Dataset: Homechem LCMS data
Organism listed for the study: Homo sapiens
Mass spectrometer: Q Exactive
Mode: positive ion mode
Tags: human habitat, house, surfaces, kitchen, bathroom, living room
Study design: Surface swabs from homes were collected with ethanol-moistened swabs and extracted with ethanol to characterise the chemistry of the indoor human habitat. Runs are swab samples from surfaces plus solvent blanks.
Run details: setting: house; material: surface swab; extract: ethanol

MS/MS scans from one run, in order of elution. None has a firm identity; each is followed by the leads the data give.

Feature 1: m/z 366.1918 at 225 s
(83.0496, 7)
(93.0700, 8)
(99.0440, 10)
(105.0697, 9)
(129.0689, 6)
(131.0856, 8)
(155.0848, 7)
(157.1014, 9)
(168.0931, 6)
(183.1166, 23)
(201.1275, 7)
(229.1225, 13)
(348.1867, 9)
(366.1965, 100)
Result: Tentative formulas, best first: C19H28NO6+ (score 0.52, explains 69%). Assuming C19H28NO6+: fragment formulas: 229.1225 C15H17O2+, 201.1275 C14H17O+, 183.1166 C14H15+, 157.1014 C12H13+, 155.0848 C12H11+, 131.0856 C10H11+, 105.0697 C8H9+, 99.0440 C5H7O2+, 93.0700 C7H9+, 83.0496 C5H7O+. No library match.

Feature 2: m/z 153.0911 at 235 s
(79.0544, 24) [C6H7+ loss of C3H6O2]
(81.0701, 21) [C6H9+ loss of C3H4O2]
(93.0699, 50) [C7H9+ loss of C2H4O2]
(95.0491, 27) [C6H7O+ loss of C3H6O]
(95.0856, 53) [C7H11+ loss of C2H2O2]
(97.0649, 28) [C6H9O+ loss of C3H4O]
(107.0856, 53) [C8H11+ loss of CH2O2]
(109.0649, 26) [C7H9O+ loss of C2H4O]
(111.0440, 24) [C6H7O2+ loss of C3H6]
(111.0805, 51) [C7H11O+ loss of C2H2O]
(125.0962, 19) [C8H13O+ loss of CO]
(135.0804, 19) [C9H11O+ loss of H2O]
(135.1168, 90)
(153.0910, 100) [precursor]
Result: Ion formula C9H13O2+; adduct and structure open. Confidence 1.00.

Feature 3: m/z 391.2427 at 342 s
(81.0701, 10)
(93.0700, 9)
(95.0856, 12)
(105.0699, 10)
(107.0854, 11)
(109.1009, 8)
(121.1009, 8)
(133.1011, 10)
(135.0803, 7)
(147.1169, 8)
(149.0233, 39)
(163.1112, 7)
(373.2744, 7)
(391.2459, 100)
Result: Fragments with one fitting formula: 147.1169 C11H15+, 135.0803 C9H11O+, 133.1011 C10H13+, 121.1009 C9H13+, 109.1009 C8H13+, 107.0854 C8H11+, 105.0699 C8H9+, 95.0856 C7H11+, 93.0700 C7H9+, 81.0701 C6H9+. No formula scored well. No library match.

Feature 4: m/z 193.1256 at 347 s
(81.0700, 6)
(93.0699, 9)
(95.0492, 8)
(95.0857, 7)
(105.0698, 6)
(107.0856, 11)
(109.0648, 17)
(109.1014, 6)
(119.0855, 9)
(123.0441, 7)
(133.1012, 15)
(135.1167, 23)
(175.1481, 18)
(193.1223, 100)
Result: No formula scored well. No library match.

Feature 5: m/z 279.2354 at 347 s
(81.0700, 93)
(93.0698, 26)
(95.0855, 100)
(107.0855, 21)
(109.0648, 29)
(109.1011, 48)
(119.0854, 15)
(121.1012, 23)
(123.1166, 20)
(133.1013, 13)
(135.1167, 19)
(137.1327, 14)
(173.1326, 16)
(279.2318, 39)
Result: No formula scored well. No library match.

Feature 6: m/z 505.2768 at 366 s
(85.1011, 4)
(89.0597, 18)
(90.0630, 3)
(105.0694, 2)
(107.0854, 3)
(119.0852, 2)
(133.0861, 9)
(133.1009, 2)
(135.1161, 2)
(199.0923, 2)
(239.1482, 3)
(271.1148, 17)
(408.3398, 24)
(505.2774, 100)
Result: Fragments with one fitting formula: 133.1009 C10H13+, 133.0861 C6H13O3+, 119.0852 C9H11+, 107.0854 C8H11+, 105.0694 C8H9+, 89.0597 C4H9O2+, 85.1011 C6H13+. Often a marker: 133.0861 (polyethylene glycol unit), 89.0597 (polyethylene glycol unit); isomers are possible. No formula scored well. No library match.
